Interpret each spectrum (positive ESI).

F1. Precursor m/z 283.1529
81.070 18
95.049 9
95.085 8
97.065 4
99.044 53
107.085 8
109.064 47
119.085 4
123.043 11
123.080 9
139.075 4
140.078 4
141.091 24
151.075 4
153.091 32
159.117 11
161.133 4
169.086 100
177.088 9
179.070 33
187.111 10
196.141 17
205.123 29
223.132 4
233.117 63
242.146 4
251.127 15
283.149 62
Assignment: Neutral losses: CH4O to 251.127. Ranked ion formulas (unconfirmed): C15H23O5+ (92% of fragment height). If C15H23O5+: fragment formulas: 251.127 C14H19O4+, 233.117 C14H17O3+, 205.123 C13H17O2+, 187.111 C13H15O+, 179.070 C10H11O3+, 169.086 C9H13O3+, 161.133 C12H17+, 159.117 C12H15+, 153.091 C9H13O2+, 141.091 C8H13O2+, 123.080 C8H11O+, 123.043 C7H7O2+, 109.064 C7H9O+, 107.085 C8H11+, 99.044 C5H7O2+, 97.065 C6H9O+, 95.085 C7H11+, 95.049 C6H7O+, 81.070 C6H9+. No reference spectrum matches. RT 3.3 min.

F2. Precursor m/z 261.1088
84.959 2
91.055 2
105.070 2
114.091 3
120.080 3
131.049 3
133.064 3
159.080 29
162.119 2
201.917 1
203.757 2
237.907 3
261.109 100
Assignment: Best ion formula, uncertain: C13H18NaO4+. Confidence 0.51. RT 3.3 min.
Annotated peaks: 91.055 C7H7+; 105.070 C8H9+; 131.049 C9H7O+; 133.064 C9H9O+; 159.080 C11H11O+; 261.109 precursor

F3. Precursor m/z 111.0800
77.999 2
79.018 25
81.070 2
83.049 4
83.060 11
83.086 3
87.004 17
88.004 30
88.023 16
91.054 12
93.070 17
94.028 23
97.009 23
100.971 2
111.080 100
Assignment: C7H11O+; most likely C7H10O as [M+H]+. No structure assigned. RT 3.4 min.

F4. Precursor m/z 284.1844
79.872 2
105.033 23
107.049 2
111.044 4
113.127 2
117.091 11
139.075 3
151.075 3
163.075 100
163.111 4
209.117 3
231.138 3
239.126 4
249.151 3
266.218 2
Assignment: Best ion formula, uncertain: C15H26NO4+. Some main peaks are unassigned, so the spectrum may be mixed. RT 3.5 min.

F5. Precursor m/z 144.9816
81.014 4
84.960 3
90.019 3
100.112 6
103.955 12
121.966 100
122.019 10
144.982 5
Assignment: Reads as inorganic or metal-containing ion. Confidence 0.80. RT 3.5 min.

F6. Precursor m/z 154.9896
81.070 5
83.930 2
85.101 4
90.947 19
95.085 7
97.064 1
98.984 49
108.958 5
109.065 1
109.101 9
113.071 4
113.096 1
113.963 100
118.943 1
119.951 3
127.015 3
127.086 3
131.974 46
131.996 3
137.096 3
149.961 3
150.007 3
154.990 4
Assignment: Reads as inorganic or metal-containing ion. Confidence 0.80. RT 3.6 min.

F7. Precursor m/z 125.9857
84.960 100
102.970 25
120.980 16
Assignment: Probably not a sample metabolite as such: calcium adduct ion, CaC3H4NO2+. Confidence 0.65. RT 3.6 min.

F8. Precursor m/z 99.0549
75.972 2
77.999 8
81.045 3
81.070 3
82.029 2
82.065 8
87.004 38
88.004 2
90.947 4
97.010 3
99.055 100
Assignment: C4H7N2O+; most likely C4H6N2O as [M+H]+. No structure assigned. RT 3.6 min.

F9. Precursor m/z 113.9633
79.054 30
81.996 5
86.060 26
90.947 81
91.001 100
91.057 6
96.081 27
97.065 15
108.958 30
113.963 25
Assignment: Formula: undetermined. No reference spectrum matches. RT 3.6 min.

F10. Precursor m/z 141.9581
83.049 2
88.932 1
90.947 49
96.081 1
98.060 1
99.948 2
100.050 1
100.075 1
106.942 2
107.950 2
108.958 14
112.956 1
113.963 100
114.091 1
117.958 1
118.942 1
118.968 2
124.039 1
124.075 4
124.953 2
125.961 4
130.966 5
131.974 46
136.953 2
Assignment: Probably not a sample metabolite as such: iron adduct ion, FeC3H4NO2+. Confidence 0.97. RT 3.6 min.

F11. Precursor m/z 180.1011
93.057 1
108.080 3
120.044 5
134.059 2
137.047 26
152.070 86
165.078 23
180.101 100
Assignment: [M+H]+ of C10H13NO2; best candidate, uncertain: ethyl 4-(methylamino)benzoate, CCOC(=O)c1ccc(NC)cc1. Class: Benzene and substituted derivatives. Confidence 0.54. RT 3.7 min.
Ranked candidates for C10H13NO2 [M+H]+: ethyl 4-(methylamino)benzoate, CCOC(=O)c1ccc(NC)cc1 0.54; other 0.46
Annotated peaks: 120.044 C7H6NO+; 137.047 C7H7NO2+•; 152.070 C8H10NO2+; 165.078 C9H11NO2+•; 180.101 precursor

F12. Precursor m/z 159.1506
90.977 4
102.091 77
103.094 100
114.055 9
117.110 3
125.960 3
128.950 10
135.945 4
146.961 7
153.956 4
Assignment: Low-mass fragments fit 102.091 C5H12NO+. Formula: undetermined. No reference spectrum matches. RT 3.7 min.

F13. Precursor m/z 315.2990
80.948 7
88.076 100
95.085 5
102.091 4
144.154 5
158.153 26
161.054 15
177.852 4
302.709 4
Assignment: Best ion formula, uncertain: C18H39N2O2+. Confidence 0.78. RT 3.7 min.
Annotated peaks: 88.076 C4H10NO+; 95.085 C7H11+; 102.091 C5H12NO+; 158.153 C9H20NO+

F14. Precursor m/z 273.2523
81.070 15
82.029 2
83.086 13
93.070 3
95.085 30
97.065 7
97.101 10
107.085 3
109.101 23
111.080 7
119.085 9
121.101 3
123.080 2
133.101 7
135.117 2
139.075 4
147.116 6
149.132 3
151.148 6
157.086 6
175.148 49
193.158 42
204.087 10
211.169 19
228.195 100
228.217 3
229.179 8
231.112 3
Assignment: Neutral losses: C2H7N to 228.195. Low-mass fragments fit 97.101 C7H13+, 83.086 C6H11+. Formula: undetermined. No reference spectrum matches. RT 3.7 min.

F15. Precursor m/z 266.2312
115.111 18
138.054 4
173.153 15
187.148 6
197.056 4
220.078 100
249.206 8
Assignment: C13H32NO4+; most likely C13H28O4 as [M+NH4]+. No structure assigned. Some main peaks are unassigned, so the spectrum may be mixed. RT 3.8 min.

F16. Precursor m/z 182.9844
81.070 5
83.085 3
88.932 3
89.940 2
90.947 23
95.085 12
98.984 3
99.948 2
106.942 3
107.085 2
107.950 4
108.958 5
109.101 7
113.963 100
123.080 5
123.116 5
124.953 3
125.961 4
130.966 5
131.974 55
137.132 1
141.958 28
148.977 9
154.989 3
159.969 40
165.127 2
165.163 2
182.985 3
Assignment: Reads as inorganic or metal-containing ion. Confidence 0.80. RT 3.9 min.

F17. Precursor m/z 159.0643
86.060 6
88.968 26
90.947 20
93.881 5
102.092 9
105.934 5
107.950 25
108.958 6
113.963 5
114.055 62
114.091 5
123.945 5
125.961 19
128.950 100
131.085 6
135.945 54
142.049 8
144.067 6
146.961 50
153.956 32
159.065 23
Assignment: Reads as inorganic or metal-containing ion. Confidence 0.80. RT 3.9 min.

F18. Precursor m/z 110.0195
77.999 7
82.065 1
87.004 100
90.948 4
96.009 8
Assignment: Probably not a sample metabolite as such: magnesium adduct ion, MgC2H4N3O+. This scan alone may not settle the call. Confidence 0.90. RT 3.9 min.

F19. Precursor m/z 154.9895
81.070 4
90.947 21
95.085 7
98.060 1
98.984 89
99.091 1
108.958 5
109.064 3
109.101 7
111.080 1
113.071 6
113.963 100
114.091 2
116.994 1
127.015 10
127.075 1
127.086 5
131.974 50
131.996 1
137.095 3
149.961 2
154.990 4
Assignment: Reads as inorganic or metal-containing ion. Confidence 0.80. RT 4.0 min.

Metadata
Organism: Homo sapiens
Mass spectrometer: Q Exactive
Run details: extract: methanol-water (1:1); material: tooth powder; clinical group: no disease reported; method: C18 reverse phase, ESI positive, Q Exactive
Project: phase2 1000 teeth
